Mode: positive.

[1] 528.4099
over 30%: [89.060 [C4H9O2+]	133.086 [C6H13O3+]]
10 to 30%: [57.070 [C4H9+]	71.086 [C5H11+]	85.101 [C6H13+]	177.112 [C8H17O4+]]
up to 10%: [73.065 [C4H9O+]	87.045 [C4H7O2+]	117.092 [C6H13O2+]	229.217 [C14H29O2+]	273.244	371.229]
Annotation: [M+NH4]+ of C26H54O9; probably CCCCCCCCCCOCCOCCOCCOCCOCCOCCOCCOCCO or a near isomer. Class: Organooxygen compounds. It comes off at 705 s.
Ranked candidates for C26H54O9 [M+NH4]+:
- 0.71 CCCCCCCCCCOCCOCCOCCOCCOCCOCCOCCOCCO
- 0.29 none of these

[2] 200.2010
over 30%: [200.201 [precursor]]
10 to 30%: [88.076 [C4H10NO+ (C8H16 lost)]	117.960]
up to 10%: [57.070 [C4H9+ (C8H17NO lost)]	69.070 [C5H9+ (C7H17NO lost)]	74.060 [C3H8NO+ (C9H18 lost)]	93.126	102.091 [C5H12NO+ (C7H14 lost)]	116.107 [C6H14NO+ (C6H12 lost)]	119.071	135.063	135.971]
Annotation: [M+H]+ of C12H25NO; probably Dodecanamide, CCCCCCCCCCCC(N)=O or a near isomer. It comes off at 697 s.
Ranked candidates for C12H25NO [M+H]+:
- 0.79 Dodecanamide, CCCCCCCCCCCC(N)=O
- 0.21 none of these

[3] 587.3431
over 30%: [97.101 [C7H13+]	109.101 [C8H13+]	125.096 [C8H13O+]	189.112 [C9H17O4+]	227.128 [C12H19O4+]	399.238 [C21H35O7+ (C9H16O4 lost)]]
10 to 30%: [67.055 [C5H7+]	83.086 [C6H11+]	107.086 [C8H11+]	171.102 [C9H15O3+]	397.222 [C21H33O7+ (C9H18O4 lost)]	415.233 [C21H35O8+ (C9H16O3 lost)]]
up to 10%: [55.055 [C4H7+]	81.070 [C6H9+]	135.081 [C9H11O+]	153.091 [C9H13O2+]	381.229 [C21H33O6+]	569.336]
Annotation: Ion formula probably C30H51O11+. It comes off at 687 s.

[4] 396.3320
over 30%: [89.060 [C4H9O2+]	133.086 [C6H13O3+]	379.306 [C20H43O6+ (NH3 lost)]]
10 to 30%: [57.070 [C4H9+]	71.086 [C5H11+]	85.101 [C6H13+]	239.149 [C10H23O6+ (C10H23N lost)]]
up to 10%: [73.065 [C4H9O+]	83.086 [C6H11+]	177.113 [C8H17O4+]	229.217]
Annotation: [M+NH4]+ of C20H42O6; a weak lead is 2-[2-[2-[2-(2-decoxyethoxy)ethoxy]ethoxy]ethoxy]ethanol, CCCCCCCCCCOCCOCCOCCOCCOCCO or something close to it. It comes off at 708 s.
Ranked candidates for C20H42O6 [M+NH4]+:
- 0.52 2-[2-[2-[2-(2-decoxyethoxy)ethoxy]ethoxy]ethoxy]ethanol, CCCCCCCCCCOCCOCCOCCOCCOCCO
- 0.06 CCCCC(C)CCCCOCCOCCOCCOCCOCCO
- 0.05 CCCCCCC(C)CCOCCOCCOCCOCCOCCO
- 0.04 CC(C)CCCCCCCOCCOCCOCCOCCOCCO
- 0.04 CCCCCC(C)CCCOCCOCCOCCOCCOCCO
- 0.29 none of these

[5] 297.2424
over 30%: [67.055 [C5H7+]	81.070 [C6H9+]	95.086 [C7H11+]	109.101 [C8H13+ (C10H20O3 lost)]	123.117 [C9H15+ (C9H18O3 lost)]	279.232 [C18H31O2+ (H2O lost)]]
10 to 30%: [57.070 [C4H9+]	69.070 [C5H9+]	71.086 [C5H11+]	83.086 [C6H11+]	97.101 [C7H13+]	107.086 [C8H11+ (C10H22O3 lost)]	121.101 [C9H13+ (C9H20O3 lost)]	135.117 [C10H15+ (C8H18O3 lost)]	137.133 [C10H17+ (C8H16O3 lost)]	149.133 [C11H17+ (C7H16O3 lost)]	220.214	238.225]
Annotation: Tentatively the lipid FA 18:1;O2 (C18H34O4, [M+H-H2O]+). It comes off at 703 s.

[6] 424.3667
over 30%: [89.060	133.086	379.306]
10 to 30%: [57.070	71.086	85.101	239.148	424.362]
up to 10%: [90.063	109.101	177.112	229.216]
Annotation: Small ions: 133.086 C6H13O3+, 89.060 C4H9O2+, 85.101 C6H13+, 71.086 C5H11+, 57.070 C4H9+. Possible markers: 133.086 (polyethylene glycol unit), 89.060 (polyethylene glycol unit). It comes off at 707 s.

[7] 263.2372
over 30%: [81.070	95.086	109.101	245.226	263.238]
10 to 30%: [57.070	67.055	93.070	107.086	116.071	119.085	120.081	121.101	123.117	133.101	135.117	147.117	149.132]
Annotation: Precursor loses H2O to 245.226. Small ions: 149.132 C11H17+, 147.117 C11H15+, 135.117 C10H15+, 133.101 C10H13+, 123.117 C9H15+, 121.101 C9H13+, 119.085 C9H11+, 109.101 C8H13+, 107.086 C8H11+, 95.086 C7H11+, 93.070 C7H9+, 81.070 C6H9+, 67.055 C5H7+, 57.070 C4H9+. It comes off at 692 s.

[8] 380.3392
over 30%: [89.060	133.086	195.123 [C8H19O5+ (C12H27N lost)]	335.279 [C18H39O5+ (C2H7N lost)]]
10 to 30%: [57.070 [C4H9+]	71.086 [C5H11+]	85.101 [C6H13+]	177.112	380.338 [precursor]]
up to 10%: [72.089	87.044 [C4H7O2+]	90.063	151.096 [C6H15O4+]	174.792	286.336]
Annotation: [M+NH4]+ of C20H42O5; probably 3,6,9,12-Tetraoxatetracosan-1-ol, CCCCCCCCCCCCOCCOCCOCCOCCO or a near isomer. It comes off at 708 s.
Ranked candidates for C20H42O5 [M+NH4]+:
- 0.78 3,6,9,12-Tetraoxatetracosan-1-ol, CCCCCCCCCCCCOCCOCCOCCOCCO
- 0.22 none of these

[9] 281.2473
over 30%: [55.055 [C4H7+]	57.070 [C4H9+]	69.070 [C5H9+]	81.070 [C6H9+]	83.086 [C6H11+ (C12H22O2 lost)]	95.086 [C7H11+ (C11H22O2 lost)]	97.101 [C7H13+ (C11H20O2 lost)]	107.085 [C8H11+ (C10H22O2 lost)]	109.101 [C8H13+ (C10H20O2 lost)]	111.117 [C8H15+ (C10H18O2 lost)]	133.065	245.226 [C18H29+ (2 H2O lost)]]
10 to 30%: [67.055 [C5H7+]	121.101 [C9H13+ (C9H20O2 lost)]	133.101 [C10H13+ (C8H20O2 lost)]	147.117 [C11H15+ (C7H18O2 lost)]	175.149	263.237 [C18H31O+ (H2O lost)]]
Annotation: Ion formula C18H33O2+; adduct and structure open. It comes off at 688 s.

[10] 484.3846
over 30%: [89.060 [C4H9O2+]	133.086 [C6H13O3+]]
10 to 30%: [57.070 [C4H9+]	71.086 [C5H11+]	85.101 [C6H13+]	177.112 [C8H17O4+]]
up to 10%: [73.065 [C4H9O+]	117.091 [C6H13O2+]	229.217 [C14H29O2+]	467.358 [C24H51O8+ (NH3 lost)]]
Annotation: [M+NH4]+ of C24H50O8; a weak lead is CCCCCCCCCCOCCOCCOCCOCCOCCOCCOCCO or something close to it. It comes off at 706 s.
Ranked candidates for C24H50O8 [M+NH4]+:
- 0.68 CCCCCCCCCCOCCOCCOCCOCCOCCOCCOCCO
- 0.32 none of these

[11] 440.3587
over 30%: [89.060 [C4H9O2+]	133.086 [C6H13O3+]]
10 to 30%: [57.070 [C4H9+]	71.086 [C5H11+]	85.101 [C6H13+]	177.112 [C8H17O4+]	423.332 [C22H47O7+ (NH3 lost)]]
up to 10%: [73.065 [C4H9O+]	229.216 [C14H29O2+]	283.175 [C12H27O7+ (C10H23N lost)]]
Annotation: [M+NH4]+ of C22H46O7; a weak lead is CCCCCCCCCCOCCOCCOCCOCCOCCOCCO or something close to it. It comes off at 707 s.
Ranked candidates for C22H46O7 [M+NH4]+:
- 0.64 CCCCCCCCCCOCCOCCOCCOCCOCCOCCO
- 0.06 CC(C)CCCCCCCOCCOCCOCCOCCOCCOCCO
- 0.30 none of these

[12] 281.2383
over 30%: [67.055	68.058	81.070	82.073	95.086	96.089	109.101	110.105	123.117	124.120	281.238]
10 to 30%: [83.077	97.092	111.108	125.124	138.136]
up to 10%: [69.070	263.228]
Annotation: Ion formula probably C18H31O2+. The selected precursor is its M+2 isotope peak. It comes off at 702 s.

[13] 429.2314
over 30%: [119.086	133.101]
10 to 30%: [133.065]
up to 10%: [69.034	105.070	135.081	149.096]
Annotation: Small ions: 149.096 C10H13O+, 135.081 C9H11O+, 133.101 C10H13+, 119.086 C9H11+, 105.070 C8H9+. Candidate ion formulas, none certain: C22H37O6S+, score 0.21. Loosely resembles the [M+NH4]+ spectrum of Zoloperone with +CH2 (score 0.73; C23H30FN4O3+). It comes off at 688 s.

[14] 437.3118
over 30%: [57.070 [C4H9+]	308.197 [C16H26N3O3+ (C7H15NO lost)]	374.245 [C21H32N3O3+ (C2H9NO lost)]	392.254 [C21H34N3O4+ (C2H7N lost)]]
10 to 30%: [207.113 [C11H15N2O2+]	224.139 [C11H18N3O2+]]
Annotation: Ion formula probably C23H41N4O4+. It comes off at 693 s.

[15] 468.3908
over 30%: [89.060	133.086	423.332 [C22H47O7+ (C2H7N lost)]]
10 to 30%: [57.070 [C4H9+]	71.086 [C5H11+]	85.101 [C6H13+]	177.113	229.217 [C14H29O2+]	283.176 [C12H27O7+ (C12H27N lost)]	327.288	468.391 [precursor]]
up to 10%: [73.065 [C4H9O+]	105.071 [C8H9+]	178.119	239.149 [C10H23O6+]	273.243	452.551]
Annotation: [M+NH4]+ of C24H50O7; a weak lead is Hexaethylene glycol monododecyl ether, CCCCCCCCCCCCOCCOCCOCCOCCOCCOCCO or something close to it. It comes off at 707 s.
Ranked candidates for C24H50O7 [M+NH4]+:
- 0.64 Hexaethylene glycol monododecyl ether, CCCCCCCCCCCCOCCOCCOCCOCCOCCOCCO
- 0.36 none of these

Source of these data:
Source: Bacteroides thetaiotaomicron
Instrument: Q Exactive
Preparation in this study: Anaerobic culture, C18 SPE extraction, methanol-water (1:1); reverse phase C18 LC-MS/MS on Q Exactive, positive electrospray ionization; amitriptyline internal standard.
This injection: strain: VPI-5482; method: C18 reverse phase, positive mode, Q Exactive; treatment: Lettuce extract; time: 0 h; extract: C18 SPE, methanol-water (1:1); medium: PSB
Study: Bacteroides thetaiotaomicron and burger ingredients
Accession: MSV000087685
